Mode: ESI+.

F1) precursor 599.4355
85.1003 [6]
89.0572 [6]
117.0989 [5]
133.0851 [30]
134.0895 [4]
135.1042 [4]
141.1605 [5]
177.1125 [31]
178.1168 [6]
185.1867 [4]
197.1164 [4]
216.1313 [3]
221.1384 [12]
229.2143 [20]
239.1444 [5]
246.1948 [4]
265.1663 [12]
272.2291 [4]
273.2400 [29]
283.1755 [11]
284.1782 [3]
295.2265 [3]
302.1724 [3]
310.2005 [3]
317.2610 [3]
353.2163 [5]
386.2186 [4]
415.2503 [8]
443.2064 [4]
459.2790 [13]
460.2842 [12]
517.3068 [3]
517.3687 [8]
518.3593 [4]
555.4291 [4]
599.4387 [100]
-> Tentative composition C30H63O11+. Retention 346 s.
Assigned peaks: 599.4387 precursor | 517.3687 C28H53O8+ (C2H10O3 lost) | 459.2790 C20H43O11+ (C10H20 lost) | 415.2503 C18H39O10+ (C12H24O lost) | 353.2163 C16H33O8+ | 295.2265 C18H31O3+ | 283.1755 C12H27O7+ | 273.2400 C16H33O3+ | 265.1663 C12H25O6+ | 239.1444 C17H19O+ | 229.2143 C14H29O2+ | 221.1384 C10H21O5+ | 197.1164 C11H17O3+ | 177.1125 C8H17O4+ | 133.0851 C6H13O3+ | 85.1003 C6H13+
Ranked candidates for C30H62O11 [M+H]+: 0.15 CCCCCCCCCCOCCOCCOCCOCCOCCOCCOCCOCCOCCOCCO | 0.05 CCCCCCCCCCCCOOCCOCCOCCOCCOCCOCCOCCOCCOCCO | 0.04 CCCCCCC(CCC)OCCOCCOCCOCCOCCOCCOCCOCCOCCOCCO | 0.76 not listed

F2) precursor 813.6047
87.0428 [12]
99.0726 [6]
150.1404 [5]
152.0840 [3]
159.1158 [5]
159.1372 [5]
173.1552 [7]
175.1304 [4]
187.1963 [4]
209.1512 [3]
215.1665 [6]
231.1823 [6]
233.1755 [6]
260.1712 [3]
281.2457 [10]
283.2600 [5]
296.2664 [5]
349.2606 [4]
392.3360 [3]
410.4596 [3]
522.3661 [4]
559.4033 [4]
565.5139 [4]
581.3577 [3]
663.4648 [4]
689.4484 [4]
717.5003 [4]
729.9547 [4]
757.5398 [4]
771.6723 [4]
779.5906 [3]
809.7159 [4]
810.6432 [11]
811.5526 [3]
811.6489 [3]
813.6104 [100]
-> Precursor loses C4H8 to 757.5398. Low-mass fragments fit 87.0428 C4H7O2+. Retention 563 s.

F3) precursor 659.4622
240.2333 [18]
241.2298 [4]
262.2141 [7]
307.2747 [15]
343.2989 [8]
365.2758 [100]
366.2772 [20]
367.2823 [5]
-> Candidate ion formulas, none certain: C38H63N2O7+ (88% of fragment height). Retention 284 s.

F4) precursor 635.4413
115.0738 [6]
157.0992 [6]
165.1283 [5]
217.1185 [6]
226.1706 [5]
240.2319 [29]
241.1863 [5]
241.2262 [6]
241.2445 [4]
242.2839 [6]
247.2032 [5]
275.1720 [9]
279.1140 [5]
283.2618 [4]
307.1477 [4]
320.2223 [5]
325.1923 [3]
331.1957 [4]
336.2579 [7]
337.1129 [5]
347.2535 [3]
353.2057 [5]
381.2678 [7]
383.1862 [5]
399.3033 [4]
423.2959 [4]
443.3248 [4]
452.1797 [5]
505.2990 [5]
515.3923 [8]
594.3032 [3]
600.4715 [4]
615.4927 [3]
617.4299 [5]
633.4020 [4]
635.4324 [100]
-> Precursor loses H2O to 617.4299. Low-mass fragments fit 165.1283 C11H17O+. Retention 377 s.

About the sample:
Sample origin: Homo sapiens
Acquired on: maXis
Preparation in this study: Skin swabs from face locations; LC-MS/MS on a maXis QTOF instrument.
Material: facial skin swab
Time: day 1, 0 hours after first use
Treatment: Colgate facial cleanser
Data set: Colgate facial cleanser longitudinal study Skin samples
